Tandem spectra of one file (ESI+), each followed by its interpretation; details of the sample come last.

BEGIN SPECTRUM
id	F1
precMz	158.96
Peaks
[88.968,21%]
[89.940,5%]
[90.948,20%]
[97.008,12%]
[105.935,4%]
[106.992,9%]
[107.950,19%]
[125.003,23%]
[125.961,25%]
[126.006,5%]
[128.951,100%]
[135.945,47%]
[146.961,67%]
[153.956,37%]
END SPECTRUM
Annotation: Likely inorganic or metal-containing ion. Retention time: 1.6 min.

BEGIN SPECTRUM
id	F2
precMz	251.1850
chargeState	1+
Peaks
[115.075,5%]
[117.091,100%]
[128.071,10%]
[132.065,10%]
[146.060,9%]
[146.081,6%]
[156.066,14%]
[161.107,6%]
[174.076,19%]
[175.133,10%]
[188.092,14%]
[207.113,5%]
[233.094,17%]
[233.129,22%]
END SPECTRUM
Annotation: Fragments with one fitting formula: 161.107 C10H13N2+, 117.091 C6H13O2+. Retention time: 1.6 min.

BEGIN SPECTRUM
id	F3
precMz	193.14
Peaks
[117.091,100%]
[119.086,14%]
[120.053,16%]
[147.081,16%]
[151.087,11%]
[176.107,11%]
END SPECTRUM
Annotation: Not annotated. Retention time: 1.6 min.

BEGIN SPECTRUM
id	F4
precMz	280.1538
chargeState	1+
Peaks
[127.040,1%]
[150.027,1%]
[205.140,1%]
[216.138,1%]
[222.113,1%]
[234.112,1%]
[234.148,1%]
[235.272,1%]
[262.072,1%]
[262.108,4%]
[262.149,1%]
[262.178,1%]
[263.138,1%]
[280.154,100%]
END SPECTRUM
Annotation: No annotation. Retention time: 1.6 min.

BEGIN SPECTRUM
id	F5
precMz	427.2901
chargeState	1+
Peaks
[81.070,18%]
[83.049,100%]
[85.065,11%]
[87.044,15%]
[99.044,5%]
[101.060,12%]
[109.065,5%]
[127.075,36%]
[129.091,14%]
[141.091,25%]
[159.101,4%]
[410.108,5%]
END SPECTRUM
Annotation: Fragments with one fitting formula: 141.091 C8H13O2+, 129.091 C7H13O2+, 127.075 C7H11O2+, 109.065 C7H9O+, 101.060 C5H9O2+, 87.044 C4H7O2+, 85.065 C5H9O+, 83.049 C5H7O+, 81.070 C6H9+. Retention time: 1.6 min.

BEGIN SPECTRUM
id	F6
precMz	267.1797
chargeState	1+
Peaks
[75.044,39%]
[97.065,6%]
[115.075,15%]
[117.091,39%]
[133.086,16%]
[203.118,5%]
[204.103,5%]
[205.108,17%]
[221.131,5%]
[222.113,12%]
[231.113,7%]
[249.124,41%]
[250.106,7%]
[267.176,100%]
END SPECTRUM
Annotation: Fragments with one fitting formula: 133.086 C6H13O3+, 117.091 C6H13O2+, 97.065 C6H9O+, 75.044 C3H7O2+. Often a marker: 133.086 (polyethylene glycol unit); isomers are possible. Retention time: 1.6 min.

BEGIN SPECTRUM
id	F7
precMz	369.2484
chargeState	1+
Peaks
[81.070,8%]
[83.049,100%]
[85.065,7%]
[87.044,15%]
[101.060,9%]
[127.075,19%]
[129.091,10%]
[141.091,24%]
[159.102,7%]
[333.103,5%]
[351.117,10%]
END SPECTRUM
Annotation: Fragments with one fitting formula: 159.102 C8H15O3+, 141.091 C8H13O2+, 129.091 C7H13O2+, 127.075 C7H11O2+, 101.060 C5H9O2+, 87.044 C4H7O2+, 85.065 C5H9O+, 83.049 C5H7O+, 81.070 C6H9+. Retention time: 1.6 min.

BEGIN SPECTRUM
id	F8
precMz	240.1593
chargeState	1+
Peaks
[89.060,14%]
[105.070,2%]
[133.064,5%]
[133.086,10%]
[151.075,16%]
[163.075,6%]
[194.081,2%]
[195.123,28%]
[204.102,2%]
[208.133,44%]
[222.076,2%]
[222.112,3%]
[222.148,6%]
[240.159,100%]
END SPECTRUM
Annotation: Fragments with one fitting formula: 133.086 C6H13O3+, 105.070 C8H9+, 89.060 C4H9O2+. Often a marker: 133.086 (polyethylene glycol unit), 89.060 (polyethylene glycol unit); isomers are possible. Retention time: 1.6 min.

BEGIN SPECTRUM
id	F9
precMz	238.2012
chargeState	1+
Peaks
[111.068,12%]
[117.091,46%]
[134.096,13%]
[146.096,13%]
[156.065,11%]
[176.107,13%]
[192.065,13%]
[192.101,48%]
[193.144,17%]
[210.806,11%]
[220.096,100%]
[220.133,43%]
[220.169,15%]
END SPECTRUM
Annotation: No confident match or formula. Retention time: 1.6 min.

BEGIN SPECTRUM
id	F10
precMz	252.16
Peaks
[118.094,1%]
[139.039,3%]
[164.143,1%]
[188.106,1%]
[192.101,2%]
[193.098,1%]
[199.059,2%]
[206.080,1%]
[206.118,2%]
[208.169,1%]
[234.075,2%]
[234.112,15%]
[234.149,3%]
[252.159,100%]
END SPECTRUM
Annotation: Fragments with one fitting formula: 164.143 C11H18N+, 139.039 C7H7O3+. Retention time: 1.7 min.

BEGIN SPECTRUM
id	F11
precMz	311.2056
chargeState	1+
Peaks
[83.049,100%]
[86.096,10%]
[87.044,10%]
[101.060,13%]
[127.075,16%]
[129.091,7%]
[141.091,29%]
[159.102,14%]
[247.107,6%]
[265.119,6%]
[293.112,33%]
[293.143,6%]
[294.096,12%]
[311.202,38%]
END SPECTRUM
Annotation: Fragments with one fitting formula: 141.091 C8H13O2+, 129.091 C7H13O2+, 127.075 C7H11O2+, 101.060 C5H9O2+, 87.044 C4H7O2+, 86.096 C5H12N+, 83.049 C5H7O+. Retention time: 1.7 min.

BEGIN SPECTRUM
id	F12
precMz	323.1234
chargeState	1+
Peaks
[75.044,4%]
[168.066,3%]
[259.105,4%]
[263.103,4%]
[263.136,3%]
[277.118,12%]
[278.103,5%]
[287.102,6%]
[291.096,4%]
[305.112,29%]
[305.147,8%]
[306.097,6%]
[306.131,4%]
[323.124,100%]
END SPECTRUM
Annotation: Fragments with one fitting formula: 168.066 C8H10NO3+, 75.044 C3H7O2+. Retention time: 1.7 min.

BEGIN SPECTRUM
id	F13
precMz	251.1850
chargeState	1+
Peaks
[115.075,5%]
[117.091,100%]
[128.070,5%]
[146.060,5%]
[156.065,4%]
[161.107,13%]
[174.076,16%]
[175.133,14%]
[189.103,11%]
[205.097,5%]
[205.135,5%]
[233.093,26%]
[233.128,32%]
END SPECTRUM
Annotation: Fragments with one fitting formula: 161.107 C10H13N2+, 117.091 C6H13O2+. Retention time: 1.7 min.

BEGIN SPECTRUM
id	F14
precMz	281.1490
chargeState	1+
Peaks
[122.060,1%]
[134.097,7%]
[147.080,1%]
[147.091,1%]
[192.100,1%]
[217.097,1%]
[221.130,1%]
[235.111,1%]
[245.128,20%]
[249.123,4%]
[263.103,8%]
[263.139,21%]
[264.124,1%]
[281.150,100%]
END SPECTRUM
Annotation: Fragments with one fitting formula: 134.097 C9H12N+, 122.060 C7H8NO+. Retention time: 1.7 min.

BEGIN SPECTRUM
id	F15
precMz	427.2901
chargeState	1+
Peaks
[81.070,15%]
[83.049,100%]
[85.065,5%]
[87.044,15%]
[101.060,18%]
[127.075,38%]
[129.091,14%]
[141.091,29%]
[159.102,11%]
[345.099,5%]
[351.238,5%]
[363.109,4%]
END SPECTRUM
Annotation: Fragments with one fitting formula: 159.102 C8H15O3+, 141.091 C8H13O2+, 129.091 C7H13O2+, 127.075 C7H11O2+, 101.060 C5H9O2+, 87.044 C4H7O2+, 85.065 C5H9O+, 83.049 C5H7O+, 81.070 C6H9+. Retention time: 1.7 min.

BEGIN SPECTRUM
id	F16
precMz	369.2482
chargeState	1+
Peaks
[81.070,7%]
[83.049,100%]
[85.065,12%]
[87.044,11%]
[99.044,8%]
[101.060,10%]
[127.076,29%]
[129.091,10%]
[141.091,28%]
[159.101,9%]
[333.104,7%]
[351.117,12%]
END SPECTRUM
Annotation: Fragments with one fitting formula: 159.101 C8H15O3+, 141.091 C8H13O2+, 127.076 C7H11O2+, 101.060 C5H9O2+, 99.044 C5H7O2+, 87.044 C4H7O2+, 85.065 C5H9O+, 83.049 C5H7O+, 81.070 C6H9+. Retention time: 1.7 min.

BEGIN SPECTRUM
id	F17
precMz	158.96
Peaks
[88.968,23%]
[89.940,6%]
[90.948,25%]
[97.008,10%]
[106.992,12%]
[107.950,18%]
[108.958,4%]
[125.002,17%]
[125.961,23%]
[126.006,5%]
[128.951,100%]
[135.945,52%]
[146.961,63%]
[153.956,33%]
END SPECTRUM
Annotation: Likely inorganic or metal-containing ion. Retention time: 1.7 min.

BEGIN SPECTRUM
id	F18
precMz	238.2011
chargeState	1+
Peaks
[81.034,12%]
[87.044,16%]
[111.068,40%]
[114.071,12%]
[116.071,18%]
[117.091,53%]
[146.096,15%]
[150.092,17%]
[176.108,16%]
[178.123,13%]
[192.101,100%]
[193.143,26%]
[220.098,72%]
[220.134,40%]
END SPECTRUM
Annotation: Unknown. Retention time: 1.8 min.

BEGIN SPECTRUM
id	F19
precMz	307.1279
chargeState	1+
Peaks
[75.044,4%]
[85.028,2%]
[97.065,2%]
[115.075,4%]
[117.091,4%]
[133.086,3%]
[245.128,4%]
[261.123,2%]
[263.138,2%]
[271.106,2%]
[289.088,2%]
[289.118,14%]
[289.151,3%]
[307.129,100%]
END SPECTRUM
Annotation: Fragments with one fitting formula: 133.086 C6H13O3+, 117.091 C6H13O2+, 115.075 C6H11O2+, 97.065 C6H9O+, 85.028 C4H5O2+, 75.044 C3H7O2+. Often a marker: 133.086 (polyethylene glycol unit); isomers are possible. Retention time: 1.8 min.

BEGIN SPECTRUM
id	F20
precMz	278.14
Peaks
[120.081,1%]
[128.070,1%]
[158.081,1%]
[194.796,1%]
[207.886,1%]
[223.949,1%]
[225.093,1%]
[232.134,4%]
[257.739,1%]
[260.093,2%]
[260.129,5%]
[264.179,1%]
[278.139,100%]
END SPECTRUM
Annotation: Fragments with one fitting formula: 158.081 C7H12NO3+, 120.081 C8H10N+. Often a marker: 120.081 (phenylalanine immonium); isomers are possible. Retention time: 1.8 min.

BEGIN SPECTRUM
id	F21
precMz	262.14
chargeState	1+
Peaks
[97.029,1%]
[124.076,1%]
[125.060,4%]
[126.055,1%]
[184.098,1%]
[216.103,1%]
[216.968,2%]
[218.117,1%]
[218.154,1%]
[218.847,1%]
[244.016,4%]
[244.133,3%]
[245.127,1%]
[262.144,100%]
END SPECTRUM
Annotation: Fragments with one fitting formula: 126.055 C6H8NO2+, 125.060 C7H9O2+, 97.029 C5H5O2+. Retention time: 1.8 min.

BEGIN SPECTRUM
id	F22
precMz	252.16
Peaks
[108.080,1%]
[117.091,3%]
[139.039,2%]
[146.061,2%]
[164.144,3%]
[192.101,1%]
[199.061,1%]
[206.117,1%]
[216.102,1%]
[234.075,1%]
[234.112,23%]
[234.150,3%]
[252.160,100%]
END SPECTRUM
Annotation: Fragments with one fitting formula: 164.144 C11H18N+, 139.039 C7H7O3+, 117.091 C6H13O2+. Retention time: 1.8 min.

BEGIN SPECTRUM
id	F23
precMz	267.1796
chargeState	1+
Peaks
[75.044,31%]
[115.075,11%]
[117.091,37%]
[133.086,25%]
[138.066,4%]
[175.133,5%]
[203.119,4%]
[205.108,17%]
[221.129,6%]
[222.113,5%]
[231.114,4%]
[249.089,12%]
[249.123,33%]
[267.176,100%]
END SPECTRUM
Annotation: Fragments with one fitting formula: 133.086 C6H13O3+, 117.091 C6H13O2+, 75.044 C3H7O2+. Often a marker: 133.086 (polyethylene glycol unit); isomers are possible. Retention time: 1.8 min.

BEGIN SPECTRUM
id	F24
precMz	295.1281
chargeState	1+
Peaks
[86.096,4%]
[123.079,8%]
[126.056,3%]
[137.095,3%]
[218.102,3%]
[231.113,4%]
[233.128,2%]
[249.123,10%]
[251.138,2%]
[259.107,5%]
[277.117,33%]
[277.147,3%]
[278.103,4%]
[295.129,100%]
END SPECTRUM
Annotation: Fragments with one fitting formula: 126.056 C6H8NO2+, 86.096 C5H12N+. Retention time: 1.8 min.

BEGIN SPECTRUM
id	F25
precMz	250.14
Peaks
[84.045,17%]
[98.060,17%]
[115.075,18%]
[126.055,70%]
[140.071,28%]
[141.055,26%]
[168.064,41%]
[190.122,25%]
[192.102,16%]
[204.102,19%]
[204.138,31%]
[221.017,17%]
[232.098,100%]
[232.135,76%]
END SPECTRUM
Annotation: Fragments with one fitting formula: 141.055 C7H9O3+, 126.055 C6H8NO2+, 115.075 C6H11O2+, 98.060 C5H8NO+, 84.045 C4H6NO+. Often a marker: 84.045 (glutamate or glutamine fragment); isomers are possible. Retention time: 1.8 min.

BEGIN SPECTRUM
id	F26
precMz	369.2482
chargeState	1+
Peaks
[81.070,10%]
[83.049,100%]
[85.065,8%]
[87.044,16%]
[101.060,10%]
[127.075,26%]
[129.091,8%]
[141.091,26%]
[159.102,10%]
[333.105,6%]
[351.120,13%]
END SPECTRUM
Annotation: Fragments with one fitting formula: 159.102 C8H15O3+, 141.091 C8H13O2+, 129.091 C7H13O2+, 127.075 C7H11O2+, 101.060 C5H9O2+, 87.044 C4H7O2+, 85.065 C5H9O+, 83.049 C5H7O+, 81.070 C6H9+. Retention time: 1.8 min.

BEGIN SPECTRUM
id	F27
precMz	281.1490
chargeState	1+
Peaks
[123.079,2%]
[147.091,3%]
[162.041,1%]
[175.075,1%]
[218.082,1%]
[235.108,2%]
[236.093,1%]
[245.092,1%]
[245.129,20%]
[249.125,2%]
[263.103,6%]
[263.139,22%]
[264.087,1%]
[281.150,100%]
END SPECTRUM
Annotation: Fragments with one fitting formula: 147.091 C9H11N2+. Retention time: 1.8 min.

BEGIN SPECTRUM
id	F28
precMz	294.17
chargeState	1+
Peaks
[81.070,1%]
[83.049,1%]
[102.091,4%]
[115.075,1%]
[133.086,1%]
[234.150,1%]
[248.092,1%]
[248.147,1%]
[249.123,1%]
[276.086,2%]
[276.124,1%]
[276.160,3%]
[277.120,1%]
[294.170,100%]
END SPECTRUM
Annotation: Fragments with one fitting formula: 133.086 C6H13O3+, 115.075 C6H11O2+, 102.091 C5H12NO+, 83.049 C5H7O+, 81.070 C6H9+. Often a marker: 133.086 (polyethylene glycol unit); isomers are possible. Retention time: 1.8 min.

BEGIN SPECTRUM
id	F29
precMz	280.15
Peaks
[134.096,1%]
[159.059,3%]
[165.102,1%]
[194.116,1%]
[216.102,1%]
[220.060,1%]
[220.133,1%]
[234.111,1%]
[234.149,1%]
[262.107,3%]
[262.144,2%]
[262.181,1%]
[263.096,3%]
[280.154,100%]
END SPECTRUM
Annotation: Unassigned. Retention time: 1.8 min.

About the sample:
Source given for the study: environmental samples
Instrument: Q Exactive
Preparation in this study: Dissolved organic matter extracted by solid phase extraction (PPL); untargeted LC-MS/MS on a Q Exactive.
Material: coral reef dissolved organic matter (PPL extract)
Extract: solid phase extraction PPL
Setting: coral reef incubation experiment
Title: Coral reef DOM - REACTOME Hawaii 2017
